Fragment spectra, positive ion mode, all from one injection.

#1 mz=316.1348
peakList = [(70.065,15,"C4H8N+"),(72.081,17,"C4H10N+"),(86.096,31,"C5H12N+"),(130.050,8,"C5H8NO3+"),(132.102,7,"C6H14NO2+"),(133.061,7),(136.076,17,"C8H10NO+"),(137.046,59),(143.032,25,"C4H8NaO4+"),(143.118,10),(147.076,9),(154.084,10,"C6H13NNaO2+"),(157.133,10),(165.055,20,"C9H9O3+"),(169.986,9),(182.081,25,"C9H12NO3+"),(196.095,30,"C8H15NNaO3+"),(201.061,8),(202.069,7,"C6H13NNaO5+"),(236.125,8,"C11H19NNaO3+ (loss of CH4O4)"),(298.123,6),(316.135,100,"precursor")]
Result: Best ion formula, uncertain: C12H23NNaO7+. RT = 0.5 min

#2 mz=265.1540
peakList = [(70.065,15,"C4H8N+"),(72.081,18,"C4H10N+"),(74.061,5,"C3H8NO+"),(84.045,5,"C4H6NO+"),(84.081,7,"C5H10N+"),(86.096,22,"C5H12N+"),(107.049,10,"C7H7O+"),(110.072,5),(113.964,16),(116.072,4),(120.081,100,"C8H10N+"),(121.084,9),(122.071,18),(126.024,5),(129.104,6),(131.974,7),(144.050,4),(154.086,5,"C8H12NO2+"),(179.987,6),(190.053,5),(220.063,5)]
Result: Likely Phenylalanylvaline, CC(C)C(NC(=O)C(N)Cc1ccccc1)C(=O)O or a close isomer (C14H20N2O3, [M+H]+). RT = 1.6 min.
Ranked candidates for C14H20N2O3 [M+H]+: 83% Phenylalanylvaline, CC(C)C(NC(=O)C(N)Cc1ccccc1)C(=O)O; 17% none of these

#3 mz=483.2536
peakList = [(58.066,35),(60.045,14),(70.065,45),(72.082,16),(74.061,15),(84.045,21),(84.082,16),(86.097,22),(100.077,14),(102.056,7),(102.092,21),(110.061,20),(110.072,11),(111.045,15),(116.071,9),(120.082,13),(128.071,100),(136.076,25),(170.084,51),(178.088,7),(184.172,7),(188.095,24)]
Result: Low-mass fragments fit 136.076 C8H10NO+, 116.071 C5H10NO2+, 102.056 C4H8NO2+, 100.077 C5H10NO+, 86.097 C5H12N+, 84.082 C5H10N+, 84.045 C4H6NO+, 74.061 C3H8NO+, 72.082 C4H10N+, 70.065 C4H8N+, 60.045 C2H6NO+, 58.066 C3H8N+. RT = 1.7 min

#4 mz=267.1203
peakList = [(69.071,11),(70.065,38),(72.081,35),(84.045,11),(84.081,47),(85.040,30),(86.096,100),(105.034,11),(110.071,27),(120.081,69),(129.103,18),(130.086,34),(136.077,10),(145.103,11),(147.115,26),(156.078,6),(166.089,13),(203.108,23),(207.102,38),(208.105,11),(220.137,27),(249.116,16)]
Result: Low-mass fragments fit 129.103 C6H13N2O+, 120.081 C8H10N+, 86.096 C5H12N+, 85.040 C3H5N2O+, 84.081 C5H10N+, 84.045 C4H6NO+, 72.081 C4H10N+, 70.065 C4H8N+, 69.071 C5H9+. Tentative formulas, best first: C10H15N6O3+ (75% of fragment height). RT = 1.9 min

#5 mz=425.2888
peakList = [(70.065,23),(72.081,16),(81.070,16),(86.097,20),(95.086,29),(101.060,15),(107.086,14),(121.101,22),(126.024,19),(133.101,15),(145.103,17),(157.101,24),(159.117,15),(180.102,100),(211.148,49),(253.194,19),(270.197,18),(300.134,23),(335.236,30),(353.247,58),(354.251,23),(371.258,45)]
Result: Neutral losses: 3 H2O to 371.258. Low-mass fragments fit 159.117 C12H15+, 157.101 C12H13+, 133.101 C10H13+, 121.101 C9H13+, 107.086 C8H11+, 95.086 C7H11+, 86.097 C5H12N+, 81.070 C6H9+, 72.081 C4H10N+, 70.065 C4H8N+. RT = 2.9 min

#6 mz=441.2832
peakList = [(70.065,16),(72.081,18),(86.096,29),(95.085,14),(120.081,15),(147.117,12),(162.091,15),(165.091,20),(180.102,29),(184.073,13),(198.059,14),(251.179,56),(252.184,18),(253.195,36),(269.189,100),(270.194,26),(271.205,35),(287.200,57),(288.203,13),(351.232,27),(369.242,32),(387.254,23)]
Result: Low-mass fragments fit 147.117 C11H15+, 120.081 C8H10N+, 95.085 C7H11+, 86.096 C5H12N+, 72.081 C4H10N+, 70.065 C4H8N+. RT = 3.0 min

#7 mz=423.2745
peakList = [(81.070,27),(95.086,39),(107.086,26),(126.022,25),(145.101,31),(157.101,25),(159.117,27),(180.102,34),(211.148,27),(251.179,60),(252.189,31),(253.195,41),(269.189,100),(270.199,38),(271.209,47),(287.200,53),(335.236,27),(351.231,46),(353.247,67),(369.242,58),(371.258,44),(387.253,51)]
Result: Neutral losses: 2 H2O to 387.253, 3 H2O to 369.242. Low-mass fragments fit 159.117 C12H15+, 157.101 C12H13+, 145.101 C11H13+, 107.086 C8H11+, 95.086 C7H11+, 81.070 C6H9+. Tentative formulas, best first: C25H35N4O2+ (90% of fragment height). RT = 3.0 min

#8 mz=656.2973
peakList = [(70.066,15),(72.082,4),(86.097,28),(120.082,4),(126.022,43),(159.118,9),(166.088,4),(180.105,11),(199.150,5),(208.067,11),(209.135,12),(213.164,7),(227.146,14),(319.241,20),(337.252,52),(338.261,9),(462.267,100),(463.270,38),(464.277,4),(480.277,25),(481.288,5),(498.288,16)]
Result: Best ion formula, uncertain: C28H51N2O11S2+. What was isolated is the M+1 isotope of that ion. RT = 3.3 min

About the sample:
Organism: Mus musculus
Instrument: Q-Exactive
Preparation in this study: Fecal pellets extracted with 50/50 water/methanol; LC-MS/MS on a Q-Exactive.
Cage: 10
Medium: high-fat diet
Material: feces
Setting: In chamber
Extract: 50/50 water/methanol
Dose: 4 weeks
Latitude and longitude as deposited: 32.84 N, 117.26 W
Treatment: intermittent hypoxia (IHH)
Genotype: LDLR knockout
Time: collection 7
Data set: Mouse Fecal Metabolites
Tags: Mouse, Fecal, Feces
Accession: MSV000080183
